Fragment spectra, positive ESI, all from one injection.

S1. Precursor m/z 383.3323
81.0708 4 C6H9+
95.0862 1 C7H11+
109.1020 2 C8H13+
144.8941 1
163.1490 1 C12H19+
168.0502 1
247.2422 2
365.3214 2
383.3322 100 precursor
What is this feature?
C27H43O+; most likely C27H42O as [M+H]+. No structure assigned. Likely class: Steroids and steroid derivatives. RT 9.6 min. Collision energy 25.
Possible structures (probability): 0.51 3,5-cholestadien-7-one, CC(C)CCCC(C)C1CCC2C3C(=O)C=C4C=CCCC4(C)C3CCC12C as [M+H]+; 0.13 CC(C)CCCC(C)C1CCC2C3=CC=C4CC(=O)CCC4(C)C3CCC21C as [M+H]+; 0.04 7-Oxocholesterol, CC(C)CCCC(C)C1CCC2C3C(=O)C=C4CC(O)CCC4(C)C3CCC12C as [M+H-H2O]+; 0.04 CC(C)CCCC(C)C1CCC2C3C(C=O)=C4C=CCCC4(C)C3CCC12C as [M+H]+; 0.28 something else

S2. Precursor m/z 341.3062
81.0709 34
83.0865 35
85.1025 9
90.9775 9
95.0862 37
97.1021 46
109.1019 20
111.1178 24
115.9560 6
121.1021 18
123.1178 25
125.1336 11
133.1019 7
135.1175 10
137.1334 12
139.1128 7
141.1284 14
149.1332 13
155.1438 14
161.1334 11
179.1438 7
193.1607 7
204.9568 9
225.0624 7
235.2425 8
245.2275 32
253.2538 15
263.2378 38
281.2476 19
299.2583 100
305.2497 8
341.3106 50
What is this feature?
Small ions: 141.1284 C9H17O+, 139.1128 C9H15O+, 137.1334 C10H17+, 135.1175 C10H15+, 133.1019 C10H13+, 125.1336 C9H17+, 123.1178 C9H15+, 121.1021 C9H13+, 111.1178 C8H15+, 109.1019 C8H13+, 97.1021 C7H13+, 95.0862 C7H11+, 85.1025 C6H13+, 83.0865 C6H11+, 81.0709 C6H9+. RT 9.6 min. Collision energy 25.

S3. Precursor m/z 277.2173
79.0550 5 C6H7+
81.0706 9 C6H9+
83.0864 4 C6H11+
91.0550 7 C7H7+
93.0706 7 C7H9+
95.0864 7 C7H11+
97.0657 3 C6H9O+
105.0705 5 C8H9+
107.0864 10 C8H11+
109.1016 9 C8H13+
119.0865 14 C9H11+
121.1019 8 C9H13+
123.0811 3 C8H11O+
123.1170 4 C9H15+
133.1020 22 C10H13+
135.1173 11 C10H15+
137.0964 6 C9H13O+
147.1174 11 C11H15+
149.1332 7 C11H17+
151.1132 3 C10H15O+
152.1937 3
161.0967 6 C11H13O+
161.1330 5 C12H17+
165.0919 13 C10H13O2+
175.1123 4 C12H15O+
175.1488 5 C13H19+
179.1084 4 C11H15O2+ (loss of C7H14)
189.1297 3 C13H17O+ (loss of C5H12O)
193.1234 4 C12H17O2+ (loss of C6H12)
217.1959 5 C16H25+ (loss of C2H4O2)
231.2115 34
241.1955 7
248.9429 3
249.2236 15 C17H29O+ (loss of CO)
259.2069 17 C18H27O+ (loss of H2O)
277.2173 100 precursor
Which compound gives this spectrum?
The ion is C18H29O2+. RT 9.6 min. Collision energy 25.

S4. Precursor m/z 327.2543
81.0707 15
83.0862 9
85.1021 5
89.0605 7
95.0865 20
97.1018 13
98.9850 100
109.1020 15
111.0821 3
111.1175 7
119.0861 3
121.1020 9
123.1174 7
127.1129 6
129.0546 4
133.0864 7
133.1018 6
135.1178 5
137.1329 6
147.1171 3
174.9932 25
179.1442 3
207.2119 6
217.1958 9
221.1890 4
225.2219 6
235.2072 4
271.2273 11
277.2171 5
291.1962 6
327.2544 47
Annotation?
The ion is C19H35O4+. This scan alone may not settle the call. RT 9.6 min. Collision energy 25.

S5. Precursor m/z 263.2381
81.0708 20 C6H9+
83.0865 5 C6H11+
91.0554 5 C7H7+
93.0708 6 C7H9+
95.0865 24 C7H11+
105.0708 4 C8H9+
107.0866 9 C8H11+
109.1023 21 C8H13+
109.1098 4
111.0817 3 C7H11O+
119.0861 9 C9H11+
121.1021 11 C9H13+
123.1177 14 C9H15+
125.0957 3
133.1019 13 C10H13+
135.1177 10 C10H15+
137.0970 5 C9H13O+
137.1335 5 C10H17+
147.1171 8 C11H15+
148.1545 4
149.1333 11 C11H17+
151.1127 4 C10H15O+
161.1333 11 C12H17+
163.1489 7 C12H19+
164.9215 8
165.1647 7 C12H21+ (loss of C6H10O)
175.1488 8 C13H19+ (loss of C5H12O)
177.1645 4 C13H21+ (loss of C5H10O)
179.1062 4
179.1809 4 C13H23+ (loss of C5H8O)
189.1647 6 C14H21+ (loss of C4H10O)
204.0383 3
217.1961 6 C16H25+ (loss of C2H6O)
245.1536 4
245.2272 66
263.2376 100 precursor
Best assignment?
The ion is C18H31O+. Likely class: Fatty Acyls. RT 9.6 min. Collision energy 25.

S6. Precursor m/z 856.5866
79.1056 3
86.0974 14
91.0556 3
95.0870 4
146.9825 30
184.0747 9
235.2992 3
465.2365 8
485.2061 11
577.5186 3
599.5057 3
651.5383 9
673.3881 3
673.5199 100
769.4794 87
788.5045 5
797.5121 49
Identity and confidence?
Lipid PC 40:6 (C48H84NO8P, [M+Na]+); chains and positions are not fixed. RT 9.6 min. Collision energy 25.

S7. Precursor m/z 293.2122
80.9481 7
90.9778 7
93.0704 12 C7H9+
95.0863 12 C7H11+
101.0601 7 C5H9O2+
105.0709 9 C8H9+
107.0858 8 C8H11+
109.1016 9 C8H13+
119.0868 7 C9H11+
121.1022 8 C9H13+
123.0808 8 C8H11O+
137.0967 9 C9H13O+
145.1013 8
149.0974 9 C10H13O+
151.1125 12 C10H15O+
156.9487 10
159.1165 9
161.1340 8 C12H17+
163.1130 11 C11H15O+
165.8782 7
177.1283 8 C12H17O+
229.1954 10
247.2073 12 C17H27O+ (loss of CH2O2)
257.1877 14
275.1703 10
275.2016 65
293.2119 100 precursor
What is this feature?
The ion is C18H29O3+. RT 9.6 min. Collision energy 25.
Possible structures for C18H28O3 [M+H]+ (probability): 0.26 FA 18:4+1O, CCC=CCC1C(=O)C=CC1CCCCCCCC(=O)O; 0.07 10-OPDA, CCC=CCC1C=CC(=O)C1CCCCCCCC(=O)O; 0.67 something else

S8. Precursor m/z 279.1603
80.9488 3
81.0709 6 C6H9+
95.0864 6 C7H11+
109.1020 4 C8H13+
121.1019 3
123.1177 2
135.1177 2
149.0241 100 C8H5O3+
261.2227 3
Best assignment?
C16H23O4+; most likely C16H22O4 as [M+H]+. No structure assigned. RT 9.6 min. Collision energy 25.
Possible structures for C16H22O4 [M+H]+ (probability): 0.30 Dibutyl phthalate, CCCCOC(=O)c1ccccc1C(=O)OCCCC; 0.07 Diisobutyl phthalate, CC(C)COC(=O)c1ccccc1C(=O)OCC(C)C; 0.05 MEHP, CCCCC(CC)COC(=O)c1ccccc1C(=O)O; 0.58 something else

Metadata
Source: Mus musculus
Acquired on: Thermo Q Exactive Plus Orbitrap
This injection: time: 16 weeks; method: positive mode, reversed phase C18; treatment: high-fat diet; material: liver; genotype: wild type; chromatography: Reversed phase; ACQUITY UPLC CSH C18 (100 x 2.1mm,1.7um)
Study: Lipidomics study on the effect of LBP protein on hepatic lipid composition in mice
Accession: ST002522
